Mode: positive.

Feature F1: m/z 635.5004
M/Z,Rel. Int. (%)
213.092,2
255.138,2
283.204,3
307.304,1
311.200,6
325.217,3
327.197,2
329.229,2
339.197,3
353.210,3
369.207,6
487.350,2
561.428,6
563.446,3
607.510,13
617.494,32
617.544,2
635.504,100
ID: Ranked ion formulas (unconfirmed): C42H67O4+ (score 0.71, explains 79%). The first would be C42H66O4 as [M+H]+. If C42H67O4+: fragments: 617.494 C42H65O3+, 607.510 C41H67O3+, 563.446 C38H59O3+, 561.428 C38H57O3+, 369.207 C23H29O4+, 353.210 C23H29O3+, 339.197 C22H27O3+, 329.229 C25H29+, 327.197 C21H27O3+, 325.217 C22H29O2+, 311.200 C21H27O2+, 255.138 C17H19O2+, 213.092 C14H13O2+. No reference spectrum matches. Retention 404 s.

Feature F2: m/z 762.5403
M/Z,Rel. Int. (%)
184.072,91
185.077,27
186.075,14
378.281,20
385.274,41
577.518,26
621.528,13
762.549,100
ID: Tentative composition C44H77NO7P+. Retention 409 s.

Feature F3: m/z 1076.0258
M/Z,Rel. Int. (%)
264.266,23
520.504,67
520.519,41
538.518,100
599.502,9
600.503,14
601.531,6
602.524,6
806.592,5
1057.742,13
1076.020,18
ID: The ion is C68H135N2O6+. Retention 413 s.

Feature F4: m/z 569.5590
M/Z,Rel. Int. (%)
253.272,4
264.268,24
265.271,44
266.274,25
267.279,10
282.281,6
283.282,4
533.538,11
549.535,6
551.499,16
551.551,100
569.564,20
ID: Mass differences fit H2O to 551.551, 2 H2O to 533.538. No confident formula. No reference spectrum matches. Retention 446 s.

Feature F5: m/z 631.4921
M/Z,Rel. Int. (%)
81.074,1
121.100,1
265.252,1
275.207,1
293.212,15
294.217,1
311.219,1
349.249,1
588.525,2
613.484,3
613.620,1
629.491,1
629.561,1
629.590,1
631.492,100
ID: Tentative composition C39H67O6+. (p = 0.76). Retention 447 s.
Annotated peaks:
m/z 265.252 C18H33O+
m/z 293.212 C18H29O3+
m/z 613.484 C39H65O5+ (H2O lost)
m/z 631.492 C39H67O6+ precursor

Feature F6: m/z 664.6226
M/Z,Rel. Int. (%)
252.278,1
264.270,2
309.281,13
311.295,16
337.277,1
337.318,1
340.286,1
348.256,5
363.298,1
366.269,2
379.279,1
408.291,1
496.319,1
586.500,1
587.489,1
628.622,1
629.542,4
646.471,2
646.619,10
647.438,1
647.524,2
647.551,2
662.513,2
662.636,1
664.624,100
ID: Tentative composition C42H82NO4+. Retention 448 s.

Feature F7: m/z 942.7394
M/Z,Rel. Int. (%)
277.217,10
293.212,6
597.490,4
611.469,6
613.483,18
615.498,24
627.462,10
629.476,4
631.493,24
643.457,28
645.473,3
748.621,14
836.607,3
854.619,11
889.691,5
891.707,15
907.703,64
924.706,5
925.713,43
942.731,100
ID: Mass differences fit NH3 to 925.713, H2O + NH3 to 907.703. No confident formula. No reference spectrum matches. Retention 451 s.

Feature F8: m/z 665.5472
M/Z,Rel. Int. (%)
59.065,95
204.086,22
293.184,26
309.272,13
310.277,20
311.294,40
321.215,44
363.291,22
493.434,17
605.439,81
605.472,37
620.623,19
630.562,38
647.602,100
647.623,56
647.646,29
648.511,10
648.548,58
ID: Tentative composition C39H73N2O6+. Another ion of the same compound would help confirm this. Retention 451 s.

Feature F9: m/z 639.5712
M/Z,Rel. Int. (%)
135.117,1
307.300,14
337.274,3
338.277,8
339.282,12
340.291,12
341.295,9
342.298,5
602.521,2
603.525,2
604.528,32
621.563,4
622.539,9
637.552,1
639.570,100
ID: Tentative composition C39H76NO5+. What was isolated is the M+1 isotope of that ion. (p = 0.57). Retention 457 s.

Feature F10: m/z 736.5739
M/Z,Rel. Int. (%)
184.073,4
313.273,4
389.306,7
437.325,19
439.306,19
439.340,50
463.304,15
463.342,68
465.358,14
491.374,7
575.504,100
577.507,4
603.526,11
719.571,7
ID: Ranked ion formulas (unconfirmed): C43H78NO8+ (score 0.64, explains 90%). The first would be C43H77NO8 as [M+H]+. If C43H78NO8+: main product ions: 575.504 C37H67O4+, 491.374 C30H51O5+, 465.358 C28H49O5+, 463.342 C28H47O5+, 463.304 C27H43O6+, 439.340 C26H47O5+, 439.306 C25H43O6+, 437.325 C26H45O5+, 389.306 C25H41O3+, 313.273 C19H37O3+. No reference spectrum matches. Retention 466 s.

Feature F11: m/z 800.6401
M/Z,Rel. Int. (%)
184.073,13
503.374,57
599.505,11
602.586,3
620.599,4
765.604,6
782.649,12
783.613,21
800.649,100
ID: Mass differences fit NH3 to 783.613, H2O + NH3 to 765.604. No confident formula. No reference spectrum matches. Retention 467 s.

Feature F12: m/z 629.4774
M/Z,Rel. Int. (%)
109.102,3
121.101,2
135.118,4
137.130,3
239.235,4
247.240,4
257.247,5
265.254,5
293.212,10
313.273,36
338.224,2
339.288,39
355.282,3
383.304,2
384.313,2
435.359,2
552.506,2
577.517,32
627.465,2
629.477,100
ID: Small ions: 121.101 C9H13+, 109.102 C8H13+. No confident formula. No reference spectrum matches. Retention 477 s.

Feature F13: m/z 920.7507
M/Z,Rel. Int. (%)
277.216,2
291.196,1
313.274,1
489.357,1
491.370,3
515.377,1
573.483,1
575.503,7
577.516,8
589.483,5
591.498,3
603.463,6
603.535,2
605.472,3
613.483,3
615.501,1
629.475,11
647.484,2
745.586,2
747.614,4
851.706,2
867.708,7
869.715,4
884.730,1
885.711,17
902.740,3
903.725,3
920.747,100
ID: Mass differences fit NH3 to 903.725, H2O to 902.740, H2O + NH3 to 885.711. No confident formula. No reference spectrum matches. Retention 483 s.

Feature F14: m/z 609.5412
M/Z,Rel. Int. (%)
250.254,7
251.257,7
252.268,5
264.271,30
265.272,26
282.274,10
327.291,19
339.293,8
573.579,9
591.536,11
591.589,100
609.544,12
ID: Tentative composition C38H73O5+. Much of the strong signal is not assigned to this ion. Retention 492 s.

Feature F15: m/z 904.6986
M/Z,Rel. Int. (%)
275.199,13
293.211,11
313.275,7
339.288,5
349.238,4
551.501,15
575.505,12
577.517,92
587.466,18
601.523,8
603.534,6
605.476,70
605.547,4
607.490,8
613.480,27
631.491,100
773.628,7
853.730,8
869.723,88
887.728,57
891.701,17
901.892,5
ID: No confident formula. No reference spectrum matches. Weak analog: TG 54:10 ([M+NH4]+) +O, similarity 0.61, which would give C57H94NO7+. Retention 552 s.

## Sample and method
Organism listed for the study: Homo sapiens/Rattus norvegicus
Study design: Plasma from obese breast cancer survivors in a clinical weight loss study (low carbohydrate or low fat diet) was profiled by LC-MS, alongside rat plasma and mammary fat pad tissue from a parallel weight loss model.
Method: QTOF positive mode
Data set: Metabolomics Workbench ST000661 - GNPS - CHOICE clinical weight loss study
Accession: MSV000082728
